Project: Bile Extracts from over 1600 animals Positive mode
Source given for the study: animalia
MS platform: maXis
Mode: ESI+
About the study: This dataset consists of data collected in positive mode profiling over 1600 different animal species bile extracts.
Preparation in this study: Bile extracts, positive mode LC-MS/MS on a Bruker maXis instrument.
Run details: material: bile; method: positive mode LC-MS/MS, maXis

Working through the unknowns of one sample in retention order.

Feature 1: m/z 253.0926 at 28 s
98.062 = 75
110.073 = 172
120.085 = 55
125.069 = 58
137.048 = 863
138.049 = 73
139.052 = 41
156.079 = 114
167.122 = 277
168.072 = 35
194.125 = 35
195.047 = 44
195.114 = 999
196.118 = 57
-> Composition C10H13N4O4+; not identified further. Some main peaks are unassigned, so the spectrum may be mixed.

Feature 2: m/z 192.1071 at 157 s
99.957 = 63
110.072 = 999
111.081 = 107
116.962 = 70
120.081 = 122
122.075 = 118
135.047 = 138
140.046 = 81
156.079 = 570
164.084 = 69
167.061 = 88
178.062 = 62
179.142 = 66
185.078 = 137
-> Formula: undetermined. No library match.

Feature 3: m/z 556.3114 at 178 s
116.072 = 145 [C5H10NO2+]
195.109 = 58 [C5H15N4O4+]
213.123 = 999 [C10H17N2O3+]
214.128 = 51
219.151 = 102 [C13H19N2O+]
222.077 = 53
247.126 = 80
247.147 = 114 [C19H19+]
310.089 = 65
310.178 = 456 [C15H24N3O4+]
311.143 = 51
311.180 = 90
330.132 = 58 [C18H20NO5+]
345.034 = 64
-> C29H42N5O6+; most likely C29H41N5O6 as [M+H]+. No structure assigned. Likely class: Polypeptides.
Ranked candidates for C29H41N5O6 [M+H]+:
CC(C)C(NC(=O)C(N)Cc1ccccc1)C(=O)N1CCCC1C(=O)N1CCCC1C(=O)N1CCCC1C(=O)O (in silico), p=0.10
CC(C)C(N)C(=O)NC(Cc1ccccc1)C(=O)N1CCCC1C(=O)N1CCCC1C(=O)N1CCCC1C(=O)O (in silico), p=0.04
none of these, p=0.86

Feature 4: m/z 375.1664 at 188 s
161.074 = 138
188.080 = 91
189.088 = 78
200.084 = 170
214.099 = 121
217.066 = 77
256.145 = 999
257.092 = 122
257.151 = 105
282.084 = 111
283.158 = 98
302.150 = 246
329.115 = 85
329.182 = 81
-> Tentative formulas, best first: C16H28N2O6P+ 0.16. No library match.

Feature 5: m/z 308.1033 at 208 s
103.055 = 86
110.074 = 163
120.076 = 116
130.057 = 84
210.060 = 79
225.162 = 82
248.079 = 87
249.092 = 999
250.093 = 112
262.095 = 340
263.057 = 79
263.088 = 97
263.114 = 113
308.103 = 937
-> Small ions: 103.055 C8H7+. Formula: undetermined. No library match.

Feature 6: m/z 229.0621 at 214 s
103.055 = 56 [C8H7+]
128.048 = 99
140.054 = 77
155.062 = 763
156.049 = 455
167.060 = 76 [C11H7N2+]
181.099 = 70
183.056 = 703 [C11H7N2O+]
184.060 = 148
185.070 = 387 [C11H9N2O+]
186.074 = 133
201.025 = 54
201.066 = 999 [C11H9N2O2+]
202.061 = 107
-> C12H9N2O3+; most likely C12H8N2O3 as [M+H]+. No structure assigned. This scan alone may not settle the call.
Ranked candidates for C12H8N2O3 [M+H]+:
6-Hydroxy-beta-carboline-1-carboxylic acid, O=C(O)c1nccc2c1[nH]c1ccc(O)cc12, p=0.06
1-hydroxy-9H-pyrido[3,4-b]indole-3-carboxylic acid, O=C(O)c1cc2c([nH]c3ccccc32)c(O)n1, p=0.05
none of these, p=0.89

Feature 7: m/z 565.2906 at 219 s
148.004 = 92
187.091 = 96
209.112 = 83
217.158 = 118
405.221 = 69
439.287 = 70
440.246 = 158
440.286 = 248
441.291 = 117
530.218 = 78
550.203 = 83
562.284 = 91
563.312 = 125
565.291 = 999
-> Formula: undetermined. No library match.

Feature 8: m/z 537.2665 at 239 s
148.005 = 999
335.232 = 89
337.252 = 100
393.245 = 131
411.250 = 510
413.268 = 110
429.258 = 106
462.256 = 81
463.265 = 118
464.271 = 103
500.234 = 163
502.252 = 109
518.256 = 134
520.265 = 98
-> Best ion formula, uncertain: C26H43NNaO7S+. The selected precursor is its M+1 isotope peak.

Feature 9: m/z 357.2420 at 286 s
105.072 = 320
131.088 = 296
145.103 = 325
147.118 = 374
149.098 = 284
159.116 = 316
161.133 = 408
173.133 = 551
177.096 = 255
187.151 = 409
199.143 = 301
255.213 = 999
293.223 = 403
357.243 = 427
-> Best ion formula, uncertain: C23H33O3+. Some main peaks are unassigned, so the spectrum may be mixed.

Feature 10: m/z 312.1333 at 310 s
140.051 = 26
167.063 = 235
168.065 = 35
181.075 = 33
185.072 = 999 [C11H9N2O+]
186.075 = 128
194.073 = 27
195.055 = 25
213.067 = 344 [C12H9N2O2+]
214.068 = 56
248.118 = 141 [C16H14N3+]
266.129 = 615 [C16H16N3O+]
267.130 = 107
312.134 = 36 [C17H18N3O3+ precursor]
-> Tentatively CC(C)C(NC(=O)c1cc2c(cn1)[nH]c1ccccc12)C(=O)O (C17H17N3O3, [M+H]+).
Ranked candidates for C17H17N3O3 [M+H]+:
CC(C)C(NC(=O)c1cc2c(cn1)[nH]c1ccccc12)C(=O)O, p=0.58
CC(C)C(NC(=O)c1nccc2c1[nH]c1ccccc12)C(=O)O (in silico), p=0.05
none of these, p=0.37

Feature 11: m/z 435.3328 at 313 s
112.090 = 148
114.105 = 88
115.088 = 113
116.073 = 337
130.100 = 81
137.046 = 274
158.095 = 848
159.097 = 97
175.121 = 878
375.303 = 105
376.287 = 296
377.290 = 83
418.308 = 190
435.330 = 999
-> Neutral losses: NH3 to 418.308. Small ions: 115.088 C5H11N2O+. Formula: undetermined. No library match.

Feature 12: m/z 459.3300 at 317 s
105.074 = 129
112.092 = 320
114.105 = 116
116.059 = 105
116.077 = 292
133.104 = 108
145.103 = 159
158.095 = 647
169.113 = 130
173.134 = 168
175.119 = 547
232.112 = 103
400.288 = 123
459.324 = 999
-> Small ions: 173.134 C13H17+, 145.103 C11H13+. Formula: undetermined. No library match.

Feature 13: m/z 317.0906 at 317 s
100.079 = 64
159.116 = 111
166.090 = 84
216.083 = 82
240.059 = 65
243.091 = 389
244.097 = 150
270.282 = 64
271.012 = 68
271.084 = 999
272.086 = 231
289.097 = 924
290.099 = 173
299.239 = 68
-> Neutral losses: CO to 289.097, C2H2O3 to 243.091. Tentative formulas, best first: C16H14FN2O4+ 0.14. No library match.

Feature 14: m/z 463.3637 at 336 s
112.088 = 160
115.088 = 128 [C5H11N2O+]
116.072 = 244
158.093 = 506 [C6H12N3O2+]
175.119 = 531 [C6H15N4O2+]
201.164 = 183 [C15H21+]
333.324 = 132 [C17H41N4O2+]
360.299 = 84 [C22H38N3O+]
360.339 = 147 [C23H42N3+]
371.304 = 93
404.306 = 174
446.334 = 148
461.350 = 182
463.361 = 999 [C26H47N4O3+ precursor]
-> C26H47N4O3+; most likely C26H46N4O3 as [M+H]+. No structure assigned.

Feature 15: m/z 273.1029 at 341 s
131.055 = 38
158.055 = 44
166.063 = 44
167.062 = 511 [C11H7N2+]
184.092 = 46
185.031 = 74
185.071 = 999 [C11H9N2O+]
186.073 = 222
195.049 = 56
213.068 = 60
273.102 = 306 [C18H13N2O+ precursor]
-> Tentatively phenyl(9H-pyrido[3,4-b]indol-1-yl)methanone, O=C(c1ccccc1)c1nccc2c1[nH]c1ccccc12 (C18H12N2O, [M+H]+). This scan alone may not settle the call.
Ranked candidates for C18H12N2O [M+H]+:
phenyl(9H-pyrido[3,4-b]indol-1-yl)methanone, O=C(c1ccccc1)c1nccc2c1[nH]c1ccccc12, p=0.63
none of these, p=0.37

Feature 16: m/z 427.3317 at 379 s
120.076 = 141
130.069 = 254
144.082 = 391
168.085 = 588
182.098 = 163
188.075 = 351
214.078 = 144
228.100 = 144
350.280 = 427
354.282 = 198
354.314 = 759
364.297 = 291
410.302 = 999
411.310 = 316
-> Small ions: 144.082 C10H10N+. Formula: undetermined. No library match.

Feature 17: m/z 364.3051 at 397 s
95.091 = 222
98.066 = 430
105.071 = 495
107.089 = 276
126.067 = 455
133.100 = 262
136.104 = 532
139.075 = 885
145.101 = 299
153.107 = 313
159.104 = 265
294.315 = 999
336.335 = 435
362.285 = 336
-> Small ions: 145.101 C11H13+, 105.071 C8H9+. Formula: undetermined. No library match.

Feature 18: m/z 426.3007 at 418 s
103.059 = 54
107.090 = 22
109.098 = 30
117.073 = 31
120.082 = 999 [C8H10N+]
121.088 = 107
131.044 = 30
131.088 = 23
133.103 = 21
149.063 = 30
166.088 = 345
167.091 = 25
261.216 = 27
424.311 = 28
-> C27H40NO3+; most likely C27H39NO3 as [M+H]+. No structure assigned. This scan alone may not settle the call.

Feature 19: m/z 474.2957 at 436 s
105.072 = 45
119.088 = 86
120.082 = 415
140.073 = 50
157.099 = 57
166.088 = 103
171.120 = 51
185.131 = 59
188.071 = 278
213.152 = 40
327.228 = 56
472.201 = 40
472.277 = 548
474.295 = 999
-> Composition C29H41NNaO3+; not identified further. Another ion of the same compound would help confirm this.

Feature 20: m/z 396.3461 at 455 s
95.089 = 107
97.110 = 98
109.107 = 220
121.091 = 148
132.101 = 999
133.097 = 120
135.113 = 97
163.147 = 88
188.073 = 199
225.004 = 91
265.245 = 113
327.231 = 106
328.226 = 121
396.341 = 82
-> C24H46NO3+; most likely C24H45NO3 as [M+H]+. No structure assigned.

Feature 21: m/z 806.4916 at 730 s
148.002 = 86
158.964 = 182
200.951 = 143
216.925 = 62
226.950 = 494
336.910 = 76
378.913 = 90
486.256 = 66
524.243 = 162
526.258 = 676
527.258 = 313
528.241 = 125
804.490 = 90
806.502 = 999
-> A weak lead: PS 36:4, C42H74NO10P, [M+Na]+.
